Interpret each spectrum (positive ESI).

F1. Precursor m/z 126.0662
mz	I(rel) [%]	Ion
56.050	2	C3H6N+ (loss of C2H2N2O)
58.065	2	C3H8N+ (loss of C2N2O)
81.044	2	C4H5N2+ (loss of CH3NO)
81.070	4
83.060	7	C4H7N2+ (loss of HNCO)
84.044	13	C4H6NO+ (loss of CH2N2)
84.960	17
98.060	7
102.969	2
108.044	3
108.055	7	C5H6N3+ (loss of H2O)
109.040	8	C5H5N2O+ (loss of NH3)
110.024	2
126.066	100	C5H8N3O+ precursor
ID: Ion C5H8N3O+, likely [M+H]+ of C5H7N3O; structure open. Likely class: Diazines. Confidence 0.96. tR 63 s.
Structure candidates for C5H7N3O [M+H]+, most likely first: 1-Methylcytosine, Cn1ccc(N)nc1=O, p=22% | 3-Methylcytosine, Cn1c(N)ccnc1=O, p=10% | 2-amino-1-methylpyrimidin-4-one, Cn1ccc(=O)nc1N, p=10% | 2-amino-4-hydroxy-6-methylpyrimidine, Cc1cc(O)nc(N)n1, p=7% | other, p=51%

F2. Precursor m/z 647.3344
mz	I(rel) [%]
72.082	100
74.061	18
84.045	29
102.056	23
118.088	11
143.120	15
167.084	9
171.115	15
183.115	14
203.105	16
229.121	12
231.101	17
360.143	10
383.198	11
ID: Low-mass fragments fit 102.056 C4H8NO2+, 84.045 C4H6NO+, 74.061 C3H8NO+, 72.082 C4H10N+. tR 206 s.

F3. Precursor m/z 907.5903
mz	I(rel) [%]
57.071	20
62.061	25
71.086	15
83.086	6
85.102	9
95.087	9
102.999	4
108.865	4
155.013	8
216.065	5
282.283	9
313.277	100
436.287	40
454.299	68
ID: The ion at 454.299 would be the monomer if this is a proton-bound dimer. Low-mass fragments fit 95.087 C7H11+, 85.102 C6H13+, 83.086 C6H11+, 71.086 C5H11+, 62.061 C2H8NO+, 57.071 C4H9+. tR 461 s.

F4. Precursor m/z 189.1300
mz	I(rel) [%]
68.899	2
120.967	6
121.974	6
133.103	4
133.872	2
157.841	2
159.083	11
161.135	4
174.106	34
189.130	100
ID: Neutral losses: CO to 161.135. Ranked ion formulas (unconfirmed): C10H21OS+ (49% of fragment height). tR 440 s.

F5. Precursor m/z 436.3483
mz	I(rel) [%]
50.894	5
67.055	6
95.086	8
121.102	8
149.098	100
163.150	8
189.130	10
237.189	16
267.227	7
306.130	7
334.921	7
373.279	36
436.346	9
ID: Low-mass fragments fit 121.102 C9H13+, 95.086 C7H11+, 67.055 C5H7+. tR 427 s.

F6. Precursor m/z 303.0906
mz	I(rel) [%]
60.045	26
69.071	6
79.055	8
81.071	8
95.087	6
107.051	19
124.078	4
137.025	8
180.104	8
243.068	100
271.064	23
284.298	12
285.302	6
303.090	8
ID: Neutral losses: CH4O to 271.064, C2H4O2 to 243.068. Low-mass fragments fit 95.087 C7H11+, 81.071 C6H9+, 79.055 C6H7+, 69.071 C5H9+, 60.045 C2H6NO+. tR 410 s.

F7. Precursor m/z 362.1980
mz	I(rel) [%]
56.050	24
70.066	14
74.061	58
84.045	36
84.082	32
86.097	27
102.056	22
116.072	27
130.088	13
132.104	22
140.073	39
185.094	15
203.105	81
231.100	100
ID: Low-mass fragments fit 130.088 C6H12NO2+, 86.097 C5H12N+, 84.082 C5H10N+, 84.045 C4H6NO+, 74.061 C3H8NO+, 70.066 C4H8N+, 56.050 C3H6N+. tR 204 s.

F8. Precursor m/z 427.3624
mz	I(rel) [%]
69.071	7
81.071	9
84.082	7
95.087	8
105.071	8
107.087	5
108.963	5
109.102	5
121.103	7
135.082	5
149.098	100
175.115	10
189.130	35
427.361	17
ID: Low-mass fragments fit 105.071 C8H9+, 95.087 C7H11+, 84.082 C5H10N+, 81.071 C6H9+, 69.071 C5H9+. tR 406 s.

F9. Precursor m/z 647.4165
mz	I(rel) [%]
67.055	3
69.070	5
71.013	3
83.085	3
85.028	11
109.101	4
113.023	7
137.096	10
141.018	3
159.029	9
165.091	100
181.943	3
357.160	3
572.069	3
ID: Low-mass fragments fit 113.023 C5H5O3+, 85.028 C4H5O2+, 69.070 C5H9+. Ranked ion formulas (unconfirmed): C37H59O9+ (81% of fragment height). tR 514 s.

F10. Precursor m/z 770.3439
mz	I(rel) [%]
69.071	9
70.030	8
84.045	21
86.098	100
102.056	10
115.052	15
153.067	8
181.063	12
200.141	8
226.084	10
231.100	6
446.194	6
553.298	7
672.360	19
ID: Low-mass fragments fit 102.056 C4H8NO2+, 86.098 C5H12N+, 84.045 C4H6NO+, 70.030 C3H4NO+, 69.071 C5H9+. tR 214 s.

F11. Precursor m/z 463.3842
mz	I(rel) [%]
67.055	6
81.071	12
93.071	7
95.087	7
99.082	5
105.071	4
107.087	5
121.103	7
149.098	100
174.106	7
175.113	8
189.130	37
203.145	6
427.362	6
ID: Low-mass fragments fit 121.103 C9H13+, 99.082 C6H11O+, 95.087 C7H11+, 93.071 C7H9+, 81.071 C6H9+, 67.055 C5H7+. tR 409 s.

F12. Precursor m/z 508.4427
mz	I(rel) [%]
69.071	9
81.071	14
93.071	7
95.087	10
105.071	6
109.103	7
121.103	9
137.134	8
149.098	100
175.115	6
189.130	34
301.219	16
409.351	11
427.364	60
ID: Low-mass fragments fit 109.103 C8H13+, 93.071 C7H9+, 81.071 C6H9+, 69.071 C5H9+. tR 448 s.

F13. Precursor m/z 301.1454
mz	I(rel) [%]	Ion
65.039	14	C5H5+
92.050	100	C6H6N+
93.057	27
95.049	8
105.045	5	C6H5N2+ (loss of C13H12N2)
162.183	2
181.927	2
195.092	62	C13H11N2+ (loss of C6H6N2)
208.088	2
301.145	5	C19H17N4+ precursor
ID: [M+H]+ of C19H16N4; best candidate, uncertain: N'-anilino-N-phenyliminobenzenecarboximidamide, c1ccc(N=NC(=NNc2ccccc2)c2ccccc2)cc1. Likely class: Benzene and substituted derivatives. Confidence 0.67. tR 526 s.
Structure candidates, most likely first: N'-anilino-N-phenyliminobenzenecarboximidamide, c1ccc(N=NC(=NNc2ccccc2)c2ccccc2)cc1 as [M+H]+, p=67% | 2,3,5-triphenyl-3,4-diaza-2-azonia-1-azanidacyclopent-4-ene, c1ccc(C2=NN(c3ccccc3)[NH+](c3ccccc3)[N-]2)cc1 as [M+H]+, p=6% | 2,3,4-triphenyl-1H-tetrazol-4-ium, C1=[N+](c2ccccc2)N(c2ccccc2)N(c2ccccc2)N1 as [M+H]+, p=4% | (2-methyl-4-phenyldiazenylphenyl)-phenyldiazene, Cc1cc(N=Nc2ccccc2)ccc1N=Nc1ccccc1 as [M+H]+, p=3% | other, p=20%

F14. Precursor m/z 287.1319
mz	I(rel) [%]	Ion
79.055	5	C6H7+
107.051	43
109.066	6
131.051	9	C6H11OS+ (loss of C8H12O3)
132.059	5
137.062	6
145.067	6
149.062	5
159.046	11	C7H11O2S+ (loss of C7H12O2)
209.098	6	C12H17OS+ (loss of C2H6O3)
219.083	5	C13H15OS+ (loss of CH8O3)
237.095	5	C13H17O2S+ (loss of CH6O2)
251.110	40	C14H19O2S+ (loss of 2 H2O)
269.120	100	C14H21O3S+ (loss of H2O)
ID: Ion C14H23O4S+, likely [M+H]+ of C14H22O4S; structure open. Confidence 0.73. tR 266 s.
Structure candidates for C14H22O4S [M+H]+, most likely first: CC(C)CSCC1C2OC3(C)CC(=O)C1CC3(O)O2, p=7% | CCCCSCC1C2OC3(C)CC(=O)C1CC3(O)O2, p=5% | CCC(C)SCC1C2OC3(C)CC(=O)C1CC3(O)O2, p=5% | other, p=83%

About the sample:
Organism: Mus musculus
Instrument: Q Exactive
Study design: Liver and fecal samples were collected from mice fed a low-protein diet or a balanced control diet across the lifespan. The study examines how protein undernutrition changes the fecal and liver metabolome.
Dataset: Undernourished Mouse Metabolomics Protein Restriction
